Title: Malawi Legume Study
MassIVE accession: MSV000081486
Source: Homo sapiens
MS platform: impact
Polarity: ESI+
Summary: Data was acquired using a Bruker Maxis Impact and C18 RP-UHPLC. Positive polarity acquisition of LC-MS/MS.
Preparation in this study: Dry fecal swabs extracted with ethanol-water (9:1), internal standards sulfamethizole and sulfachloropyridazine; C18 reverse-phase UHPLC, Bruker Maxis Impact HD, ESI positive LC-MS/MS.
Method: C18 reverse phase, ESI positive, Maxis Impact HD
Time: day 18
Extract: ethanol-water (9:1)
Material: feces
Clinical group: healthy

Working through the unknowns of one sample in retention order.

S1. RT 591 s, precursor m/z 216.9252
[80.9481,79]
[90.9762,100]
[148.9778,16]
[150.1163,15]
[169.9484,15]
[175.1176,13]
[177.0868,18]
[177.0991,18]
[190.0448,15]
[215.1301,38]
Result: Probably not a sample metabolite as such: salt cluster ion, C2O2ClF3Na3+.

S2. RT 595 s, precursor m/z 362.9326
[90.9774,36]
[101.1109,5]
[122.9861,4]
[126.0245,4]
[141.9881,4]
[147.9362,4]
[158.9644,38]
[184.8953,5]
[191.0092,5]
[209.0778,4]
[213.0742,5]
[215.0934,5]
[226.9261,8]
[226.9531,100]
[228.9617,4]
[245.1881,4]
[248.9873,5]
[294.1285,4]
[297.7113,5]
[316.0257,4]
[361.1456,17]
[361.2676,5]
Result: Likely inorganic or metal-containing ion. This scan alone may not settle the call.

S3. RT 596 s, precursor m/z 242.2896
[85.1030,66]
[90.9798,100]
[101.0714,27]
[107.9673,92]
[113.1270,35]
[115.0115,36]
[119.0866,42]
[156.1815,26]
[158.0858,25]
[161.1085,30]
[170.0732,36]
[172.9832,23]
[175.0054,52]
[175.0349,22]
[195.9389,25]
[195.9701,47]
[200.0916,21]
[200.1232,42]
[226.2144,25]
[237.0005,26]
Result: No confident formula. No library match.

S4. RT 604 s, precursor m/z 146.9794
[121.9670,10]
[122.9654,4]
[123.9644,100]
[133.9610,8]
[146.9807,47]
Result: Likely inorganic or metal-containing ion.

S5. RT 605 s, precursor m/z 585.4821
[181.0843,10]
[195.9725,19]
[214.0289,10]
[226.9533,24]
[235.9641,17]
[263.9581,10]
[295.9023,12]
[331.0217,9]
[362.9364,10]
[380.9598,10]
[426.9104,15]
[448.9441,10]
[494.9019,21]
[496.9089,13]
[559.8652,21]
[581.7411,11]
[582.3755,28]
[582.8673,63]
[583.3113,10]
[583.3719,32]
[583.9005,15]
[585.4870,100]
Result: Tentative composition C36H66NaO4+. This scan alone may not settle the call. Some main peaks are unassigned, so the spectrum may be mixed.

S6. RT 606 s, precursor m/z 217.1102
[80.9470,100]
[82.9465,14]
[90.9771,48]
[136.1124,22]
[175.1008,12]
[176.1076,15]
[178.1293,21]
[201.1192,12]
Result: Likely inorganic or metal-containing ion.

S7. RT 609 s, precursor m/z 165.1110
[83.0598,4]
[84.0445,22]
[96.0783,4] [C4H11NNa+ loss of C2H3N3]
[123.0903,3]
[124.0877,100] [C6H10N3+ loss of H4NNa]
[125.0784,10]
[147.0902,3]
[148.0811,6]
[165.1104,53] [precursor]
Result: Tentative composition C6H14N4Na+. Another ion of the same compound would help confirm this.

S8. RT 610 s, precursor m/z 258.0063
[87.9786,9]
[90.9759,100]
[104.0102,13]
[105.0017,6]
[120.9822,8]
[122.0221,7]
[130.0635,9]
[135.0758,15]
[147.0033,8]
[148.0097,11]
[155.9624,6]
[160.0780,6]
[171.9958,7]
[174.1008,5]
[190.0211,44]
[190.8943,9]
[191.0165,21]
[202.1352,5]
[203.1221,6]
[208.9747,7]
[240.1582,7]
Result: Likely inorganic or metal-containing ion. This scan alone may not settle the call.

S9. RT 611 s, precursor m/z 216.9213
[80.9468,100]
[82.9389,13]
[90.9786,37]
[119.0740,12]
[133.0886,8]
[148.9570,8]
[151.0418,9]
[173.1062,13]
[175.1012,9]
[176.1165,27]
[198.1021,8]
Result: Probably not a sample metabolite as such: salt cluster ion, C2H2O4ClNa4+. This scan alone may not settle the call.

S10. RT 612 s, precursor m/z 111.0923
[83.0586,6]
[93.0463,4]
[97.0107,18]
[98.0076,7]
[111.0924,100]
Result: Tentative composition C6H11N2+. This scan alone may not settle the call.

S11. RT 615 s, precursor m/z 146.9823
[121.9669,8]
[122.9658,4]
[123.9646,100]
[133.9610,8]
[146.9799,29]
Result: Likely inorganic or metal-containing ion.

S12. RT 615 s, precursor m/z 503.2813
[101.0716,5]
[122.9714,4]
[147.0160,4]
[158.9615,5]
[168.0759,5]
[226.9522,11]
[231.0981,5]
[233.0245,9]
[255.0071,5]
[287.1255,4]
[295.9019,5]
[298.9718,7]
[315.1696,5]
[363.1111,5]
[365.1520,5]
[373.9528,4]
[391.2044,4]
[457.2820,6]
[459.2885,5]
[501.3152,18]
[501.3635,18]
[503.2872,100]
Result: Neutral losses: CO2 to 459.2885. Fragments with one fitting formula: 101.0716 C4H9N2O+. No confident formula. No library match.

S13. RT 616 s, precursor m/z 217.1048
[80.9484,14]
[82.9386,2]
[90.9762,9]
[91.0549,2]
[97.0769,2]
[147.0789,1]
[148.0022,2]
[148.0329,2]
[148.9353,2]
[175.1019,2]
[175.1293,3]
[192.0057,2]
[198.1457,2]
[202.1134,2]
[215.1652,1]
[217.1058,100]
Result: Likely inorganic or metal-containing ion. This scan alone may not settle the call.

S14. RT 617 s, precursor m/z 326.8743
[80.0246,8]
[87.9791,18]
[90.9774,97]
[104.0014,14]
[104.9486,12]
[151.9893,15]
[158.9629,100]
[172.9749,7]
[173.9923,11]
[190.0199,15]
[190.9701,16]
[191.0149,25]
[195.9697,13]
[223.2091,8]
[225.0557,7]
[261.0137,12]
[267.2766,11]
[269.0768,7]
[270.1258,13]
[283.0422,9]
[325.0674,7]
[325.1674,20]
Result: Probably not a sample metabolite as such: salt cluster ion, C2H4O4Cl2F3Na3K+. This scan alone may not settle the call.

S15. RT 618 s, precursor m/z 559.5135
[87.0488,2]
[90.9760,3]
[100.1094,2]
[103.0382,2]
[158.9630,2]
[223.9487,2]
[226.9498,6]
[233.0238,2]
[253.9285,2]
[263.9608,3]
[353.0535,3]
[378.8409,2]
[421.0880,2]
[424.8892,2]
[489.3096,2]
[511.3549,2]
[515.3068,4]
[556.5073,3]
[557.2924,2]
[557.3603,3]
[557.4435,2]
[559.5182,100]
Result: Tentative composition C34H68N2NaO2+. Another ion of the same compound would help confirm this.

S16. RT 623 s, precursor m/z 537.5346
[281.2944,20] [C18H37N2+]
[282.2798,100] [C18H36NO+]
[283.2822,24]
[299.3055,23] [C18H39N2O+]
[300.3098,4]
[537.5358,85] [precursor]
Result: [M+H]+ of C34H68N2O2; a weak lead is N-[2-(hexadecanoylamino)ethyl]hexadecanamide, CCCCCCCCCCCCCCCC(=O)NCCNC(=O)CCCCCCCCCCCCCCC or something close to it.
Candidates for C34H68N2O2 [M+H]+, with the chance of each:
  N-[2-(hexadecanoylamino)ethyl]hexadecanamide, CCCCCCCCCCCCCCCC(=O)NCCNC(=O)CCCCCCCCCCCCCCC, p=0.68
  other, p=0.32

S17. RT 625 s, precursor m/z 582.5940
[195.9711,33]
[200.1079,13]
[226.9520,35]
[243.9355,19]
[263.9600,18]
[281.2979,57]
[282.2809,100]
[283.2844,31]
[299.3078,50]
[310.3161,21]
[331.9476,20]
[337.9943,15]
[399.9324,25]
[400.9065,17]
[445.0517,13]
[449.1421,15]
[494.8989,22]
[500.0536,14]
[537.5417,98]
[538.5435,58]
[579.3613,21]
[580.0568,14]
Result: Tentative composition C36H76N3O2+. This scan alone may not settle the call.

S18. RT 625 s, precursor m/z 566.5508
[120.0501,10]
[158.9640,23]
[226.9518,21]
[236.2314,8]
[264.2692,100] [C18H34N+]
[265.2698,20]
[282.2870,8]
[283.2850,10]
[294.9422,13]
[295.9047,9]
[310.3092,12] [C20H40NO+]
[360.9789,10]
[362.9228,14]
[430.9281,9]
[495.2409,8]
[518.5640,11]
[530.5164,18]
[546.8597,8]
[548.5405,74] [C36H70NO2+ loss of H2O]
[549.5378,33]
[563.3776,18]
[564.3523,9]
Result: Likely the lipid Cer 36:1;O2 (C36H71NO3, [M+H]+).

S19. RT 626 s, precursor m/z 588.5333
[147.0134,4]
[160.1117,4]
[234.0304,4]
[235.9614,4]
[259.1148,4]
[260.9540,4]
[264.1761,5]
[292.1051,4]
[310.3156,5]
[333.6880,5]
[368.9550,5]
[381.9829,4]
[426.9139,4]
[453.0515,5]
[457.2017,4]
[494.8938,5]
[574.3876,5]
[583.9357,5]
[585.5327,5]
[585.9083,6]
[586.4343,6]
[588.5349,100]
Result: Tentative composition C38H70NO3+. This scan alone may not settle the call.

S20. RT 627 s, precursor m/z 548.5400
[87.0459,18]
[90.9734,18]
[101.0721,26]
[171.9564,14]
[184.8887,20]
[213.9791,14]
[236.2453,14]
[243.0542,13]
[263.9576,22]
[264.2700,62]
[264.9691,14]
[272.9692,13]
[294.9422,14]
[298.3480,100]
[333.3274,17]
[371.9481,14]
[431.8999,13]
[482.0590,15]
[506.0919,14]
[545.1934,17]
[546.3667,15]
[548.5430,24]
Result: Tentative composition C36H70NO2+. Some main peaks are unassigned, so the spectrum may be mixed.

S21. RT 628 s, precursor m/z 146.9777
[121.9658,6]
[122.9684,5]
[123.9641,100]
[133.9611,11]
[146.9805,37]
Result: Likely inorganic or metal-containing ion.
